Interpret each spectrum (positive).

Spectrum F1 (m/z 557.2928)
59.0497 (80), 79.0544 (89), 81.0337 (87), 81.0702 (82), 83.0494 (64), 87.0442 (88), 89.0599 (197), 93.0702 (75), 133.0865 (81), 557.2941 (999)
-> Ion formula probably C28H45O11+. A better scan would help confirm this. Retention 5.1 min.

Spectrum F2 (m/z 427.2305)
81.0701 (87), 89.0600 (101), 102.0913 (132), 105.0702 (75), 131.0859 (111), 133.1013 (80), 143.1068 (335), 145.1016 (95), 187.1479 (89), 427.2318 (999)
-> Low-mass fragments fit 145.1016 C11H13+, 131.0859 C10H11+, 105.0702 C8H9+, 89.0600 C4H9O2+, 81.0701 C6H9+. Often a marker: 89.0600 (polyethylene glycol unit); isomers are possible. No formula scored well. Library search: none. Retention 5.0 min.

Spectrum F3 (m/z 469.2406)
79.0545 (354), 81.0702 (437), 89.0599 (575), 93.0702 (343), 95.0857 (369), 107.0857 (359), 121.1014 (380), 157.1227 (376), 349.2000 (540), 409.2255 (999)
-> Low-mass fragments fit 157.1227 C9H17O2+, 121.1014 C9H13+, 95.0857 C7H11+, 89.0599 C4H9O2+, 81.0702 C6H9+. Often a marker: 89.0599 (polyethylene glycol unit); isomers are possible. No formula scored well. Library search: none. Retention 4.9 min.

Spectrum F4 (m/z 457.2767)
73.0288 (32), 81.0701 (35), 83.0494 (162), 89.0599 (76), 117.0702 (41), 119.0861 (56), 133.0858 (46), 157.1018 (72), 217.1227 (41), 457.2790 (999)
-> Low-mass fragments fit 157.1018 C12H13+, 119.0861 C9H11+, 117.0702 C9H9+, 89.0599 C4H9O2+, 81.0701 C6H9+. Often a marker: 89.0599 (polyethylene glycol unit); isomers are possible. Formula candidates: C24H41O8+ (100% of fragment height). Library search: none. Retention 4.9 min.

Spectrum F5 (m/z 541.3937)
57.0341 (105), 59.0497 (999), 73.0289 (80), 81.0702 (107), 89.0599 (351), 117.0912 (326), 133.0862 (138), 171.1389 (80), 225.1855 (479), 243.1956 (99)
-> Peaks explained: 225.1855 C14H25O2+, 117.0912 C6H13O2+, 89.0599 C4H9O2+, 59.0497 C3H7O+. [M+H]+ of C27H56O10; probably PPG (9), CC(O)COC(C)COC(C)COC(C)COC(C)COC(C)COC(C)COC(C)COC(C)CO or a near isomer. Class: Organooxygen compounds. Retention 4.9 min.
Chance of each structure for C27H56O10 [M+H]+: PPG (9), CC(O)COC(C)COC(C)COC(C)COC(C)COC(C)COC(C)COC(C)COC(C)CO, p=0.42; none of these, p=0.58

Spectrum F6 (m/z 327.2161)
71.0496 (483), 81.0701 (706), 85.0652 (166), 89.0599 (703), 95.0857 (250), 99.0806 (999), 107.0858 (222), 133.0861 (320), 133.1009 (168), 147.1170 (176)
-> Fragment formulas: 99.0806 C6H11O+, 81.0701 C6H9+, 71.0496 C4H7O+. Ion C18H31O5+, likely [M+H]+ of C18H30O5; structure open. Retention 5.0 min.

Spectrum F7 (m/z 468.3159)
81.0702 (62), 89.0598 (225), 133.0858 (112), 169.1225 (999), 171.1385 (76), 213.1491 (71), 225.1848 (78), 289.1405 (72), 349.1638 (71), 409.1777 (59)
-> Fragments: 225.1848 C14H25O2+, 171.1385 C10H19O2+, 169.1225 C10H17O2+, 89.0598 C4H9O2+. Ion C22H46NO9+, likely [M+NH4]+ of C22H42O9; structure open. Retention 4.9 min.

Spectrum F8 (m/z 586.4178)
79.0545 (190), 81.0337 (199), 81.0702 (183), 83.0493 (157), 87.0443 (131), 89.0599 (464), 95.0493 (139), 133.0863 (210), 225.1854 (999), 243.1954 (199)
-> Peaks explained: 243.1954 C14H27O3+, 225.1854 C14H25O2+, 89.0599 C4H9O2+, 81.0337 C5H5O+. Ion C28H60NO11+, likely [M+NH4]+ of C28H56O11; structure open. Retention 4.9 min.

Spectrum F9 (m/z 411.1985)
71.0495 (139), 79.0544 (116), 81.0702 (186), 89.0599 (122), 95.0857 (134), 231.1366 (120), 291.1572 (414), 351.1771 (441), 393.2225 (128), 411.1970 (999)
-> Precursor loses C2H4O2 to 351.1771, C6H12O6 to 231.1366. Peaks explained: 351.1771 C17H28NaO6+, 291.1572 C15H24NaO4+, 95.0857 C7H11+, 89.0599 C4H9O2+, 81.0702 C6H9+, 71.0495 C4H7O+. Ion formula probably C19H32NaO8+. Retention 5.0 min.

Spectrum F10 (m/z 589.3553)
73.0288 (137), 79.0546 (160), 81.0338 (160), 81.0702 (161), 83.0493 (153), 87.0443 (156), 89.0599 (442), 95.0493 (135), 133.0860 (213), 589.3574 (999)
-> Low-mass fragments fit 89.0599 C4H9O2+, 87.0443 C4H7O2+, 81.0702 C6H9+, 81.0338 C5H5O+, 79.0546 C6H7+. Often a marker: 89.0599 (polyethylene glycol unit); isomers are possible. Formula candidates: C30H53O11+ (100% of fragment height). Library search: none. Retention 5.0 min.

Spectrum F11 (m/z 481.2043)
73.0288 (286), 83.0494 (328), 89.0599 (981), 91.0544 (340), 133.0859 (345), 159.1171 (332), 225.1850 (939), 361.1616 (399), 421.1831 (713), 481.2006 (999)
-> Precursor loses C2H4O2 to 421.1831. Low-mass fragments fit 159.1171 C12H15+, 91.0544 C7H7+, 89.0599 C4H9O2+, 73.0288 C3H5O2+. Often a marker: 91.0544 (benzyl or tropylium), 89.0599 (polyethylene glycol unit); isomers are possible. Formula candidates: C19H33N2O12+ (100% of fragment height); C22H34NaO10+ (100% of fragment height). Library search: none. Retention 4.9 min.

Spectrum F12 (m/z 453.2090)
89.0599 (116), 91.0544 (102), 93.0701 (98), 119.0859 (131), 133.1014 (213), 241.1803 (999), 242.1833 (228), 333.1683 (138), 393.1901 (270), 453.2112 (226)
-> Precursor loses C2H4O2 to 393.1901. Low-mass fragments fit 119.0859 C9H11+, 93.0701 C7H9+, 91.0544 C7H7+, 89.0599 C4H9O2+. Formula candidates: C21H34NaO9+ (93% of fragment height); C23H33O9+ (93% of fragment height). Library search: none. Retention 5.0 min.

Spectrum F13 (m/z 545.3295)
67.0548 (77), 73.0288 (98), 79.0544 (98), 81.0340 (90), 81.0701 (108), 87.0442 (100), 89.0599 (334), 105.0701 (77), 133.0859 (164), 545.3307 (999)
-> Ion C26H50NaO10+, likely [M+Na]+ of C26H50O10; structure open. Another ion of the same compound would help confirm this. Retention 5.0 min.

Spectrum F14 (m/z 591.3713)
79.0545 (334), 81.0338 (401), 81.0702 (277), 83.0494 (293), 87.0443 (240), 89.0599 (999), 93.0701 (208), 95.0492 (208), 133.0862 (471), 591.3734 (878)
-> Ion formula probably C28H56NaO11+. Another ion of the same compound would help confirm this. Retention 4.9 min.

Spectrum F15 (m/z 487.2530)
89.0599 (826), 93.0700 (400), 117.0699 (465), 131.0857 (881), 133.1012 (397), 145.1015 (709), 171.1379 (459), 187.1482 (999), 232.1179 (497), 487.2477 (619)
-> Formula candidates: C24H39O10+ (95% of fragment height). If C24H39O10+: assigned ions: 187.1482 C14H19+, 145.1015 C11H13+, 131.0857 C10H11+, 89.0599 C4H9O2+. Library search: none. Retention 4.9 min.

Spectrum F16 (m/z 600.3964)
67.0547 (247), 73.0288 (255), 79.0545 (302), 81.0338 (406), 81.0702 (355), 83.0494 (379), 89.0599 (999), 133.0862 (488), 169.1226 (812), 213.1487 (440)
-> Main product ions: 169.1226 C10H17O2+, 89.0599 C4H9O2+. Ion C28H58NO12+, likely [M+NH4]+ of C28H54O12; structure open. Retention 5.0 min.

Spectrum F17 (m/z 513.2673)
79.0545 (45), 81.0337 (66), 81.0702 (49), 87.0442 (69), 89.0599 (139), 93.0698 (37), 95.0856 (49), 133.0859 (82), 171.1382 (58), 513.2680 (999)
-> Ion formula probably C25H38N4NaO6+. The call may need more than this one scan. Retention 5.1 min.

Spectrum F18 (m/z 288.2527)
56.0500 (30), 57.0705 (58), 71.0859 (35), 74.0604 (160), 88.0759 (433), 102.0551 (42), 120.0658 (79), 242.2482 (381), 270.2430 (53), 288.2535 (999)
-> Precursor loses H2O to 270.2430, CH2O2 to 242.2482. Main product ions: 242.2482 C15H32NO+, 88.0759 C4H10NO+. Ion C16H34NO3+, likely [M+H]+ of C16H33NO3; structure open. Retention 5.0 min.
Chance of each structure for C16H33NO3 [M+H]+: 2-[dodecyl(2-hydroxyethyl)amino]acetic acid, CCCCCCCCCCCCN(CCO)CC(=O)O, p=0.25; none of these, p=0.75

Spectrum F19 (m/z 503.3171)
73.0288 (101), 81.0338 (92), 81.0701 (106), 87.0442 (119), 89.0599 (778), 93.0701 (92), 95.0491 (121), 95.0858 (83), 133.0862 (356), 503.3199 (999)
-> Low-mass fragments fit 93.0701 C7H9+, 89.0599 C4H9O2+, 87.0442 C4H7O2+, 81.0701 C6H9+, 73.0288 C3H5O2+. Often a marker: 89.0599 (polyethylene glycol unit); isomers are possible. No formula scored well. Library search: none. Retention 4.9 min.

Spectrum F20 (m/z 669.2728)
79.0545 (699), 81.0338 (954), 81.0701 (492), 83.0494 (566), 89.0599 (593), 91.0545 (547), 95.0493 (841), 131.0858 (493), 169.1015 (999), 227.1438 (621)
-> Ion C30H46NaO15+, likely [M+Na]+ of C30H46O15; structure open. Another ion of the same compound would help confirm this. Retention 5.0 min.

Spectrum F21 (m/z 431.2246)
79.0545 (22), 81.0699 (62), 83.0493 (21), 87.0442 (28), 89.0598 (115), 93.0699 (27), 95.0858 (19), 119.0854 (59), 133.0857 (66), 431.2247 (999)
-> Low-mass fragments fit 119.0854 C9H11+, 93.0699 C7H9+, 89.0598 C4H9O2+, 87.0442 C4H7O2+, 81.0699 C6H9+. Often a marker: 89.0598 (polyethylene glycol unit); isomers are possible. No formula scored well. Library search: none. Retention 5.0 min.

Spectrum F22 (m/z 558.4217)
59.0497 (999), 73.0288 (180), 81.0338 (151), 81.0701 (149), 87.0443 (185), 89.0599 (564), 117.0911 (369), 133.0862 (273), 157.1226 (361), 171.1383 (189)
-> Main product ions: 89.0599 C4H9O2+, 59.0497 C3H7O+. [M+NH4]+ of C27H56O10, probably PPG (9), CC(O)COC(C)COC(C)COC(C)COC(C)COC(C)COC(C)COC(C)COC(C)CO. Retention 5.0 min.
Chance of each structure for C27H56O10 [M+NH4]+: PPG (9), CC(O)COC(C)COC(C)COC(C)COC(C)COC(C)COC(C)COC(C)COC(C)CO, p=0.79; none of these, p=0.21

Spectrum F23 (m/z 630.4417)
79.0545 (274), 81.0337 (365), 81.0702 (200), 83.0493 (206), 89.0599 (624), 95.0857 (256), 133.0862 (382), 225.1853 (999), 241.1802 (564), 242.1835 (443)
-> Low-mass fragments fit 95.0857 C7H11+, 89.0599 C4H9O2+, 81.0702 C6H9+, 81.0337 C5H5O+, 79.0545 C6H7+. Often a marker: 89.0599 (polyethylene glycol unit); isomers are possible. Formula candidates: C30H64NO12+ (93% of fragment height). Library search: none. Retention 5.0 min.

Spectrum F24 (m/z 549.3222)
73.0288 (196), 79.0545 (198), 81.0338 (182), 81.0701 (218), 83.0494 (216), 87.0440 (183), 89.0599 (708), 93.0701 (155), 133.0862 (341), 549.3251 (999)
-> Ion C25H50NaO11+, likely [M+Na]+ of C25H50O11; structure open. Another ion of the same compound would help confirm this. Retention 4.9 min.

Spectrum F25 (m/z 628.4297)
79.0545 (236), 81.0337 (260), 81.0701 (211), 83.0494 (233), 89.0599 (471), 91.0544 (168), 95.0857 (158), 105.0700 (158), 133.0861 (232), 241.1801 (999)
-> Fragment formulas: 241.1801 C14H25O3+, 89.0599 C4H9O2+, 81.0337 C5H5O+. Ion formula probably C30H62NO12+. Retention 5.0 min.

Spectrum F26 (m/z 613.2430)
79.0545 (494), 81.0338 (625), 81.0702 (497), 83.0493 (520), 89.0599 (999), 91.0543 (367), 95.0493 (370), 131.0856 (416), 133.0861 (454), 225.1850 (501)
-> Low-mass fragments fit 131.0856 C10H11+, 89.0599 C4H9O2+, 81.0702 C6H9+, 81.0338 C5H5O+, 79.0545 C6H7+. Often a marker: 89.0599 (polyethylene glycol unit); isomers are possible. Formula candidates: C36H37O9+ (100% of fragment height); C24H41N2O16+ (100% of fragment height). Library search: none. Retention 5.0 min.

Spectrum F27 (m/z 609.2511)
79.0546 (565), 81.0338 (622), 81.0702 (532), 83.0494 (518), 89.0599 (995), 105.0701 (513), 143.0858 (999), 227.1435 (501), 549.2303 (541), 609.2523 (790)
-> Precursor loses C2H4O2 to 549.2303. Fragments: 143.0858 C11H11+, 89.0599 C4H9O2+, 81.0338 C5H5O+, 79.0546 C6H7+. Ion formula probably C28H42NaO13+. Retention 5.0 min.

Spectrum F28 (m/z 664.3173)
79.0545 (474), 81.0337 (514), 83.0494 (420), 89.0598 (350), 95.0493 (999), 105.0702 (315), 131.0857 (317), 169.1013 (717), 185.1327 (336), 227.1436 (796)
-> Fragment formulas: 227.1436 C16H19O+, 169.1013 C13H13+, 95.0493 C6H7O+. Ion C30H50NO15+, likely [M+NH4]+ of C30H46O15; structure open. Retention 5.0 min.

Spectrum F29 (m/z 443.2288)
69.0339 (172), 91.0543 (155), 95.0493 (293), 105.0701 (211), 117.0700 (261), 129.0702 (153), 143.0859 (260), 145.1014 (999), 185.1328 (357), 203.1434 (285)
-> Peaks explained: 185.1328 C14H17+, 145.1014 C11H13+. Ion C22H35O9+, likely [M+H]+ of C22H34O9; structure open. Retention 4.9 min.

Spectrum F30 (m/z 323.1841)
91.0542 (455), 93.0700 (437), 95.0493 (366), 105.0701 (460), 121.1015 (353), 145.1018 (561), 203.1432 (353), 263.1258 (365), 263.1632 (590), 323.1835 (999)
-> Precursor loses C2H4O2 to 263.1632. Low-mass fragments fit 145.1018 C11H13+, 121.1015 C9H13+, 105.0701 C8H9+, 93.0700 C7H9+, 91.0542 C7H7+. Often a marker: 91.0542 (benzyl or tropylium); isomers are possible. Formula candidates: C18H27O5+ (91% of fragment height). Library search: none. Retention 5.0 min.

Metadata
Instrument: Q Exactive
This injection: method: C18 RP-UHPLC Q Exactive positive; run type: blank
Title: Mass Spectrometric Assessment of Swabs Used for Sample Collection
Tags: Swab, metabolomics, GNPS, feces
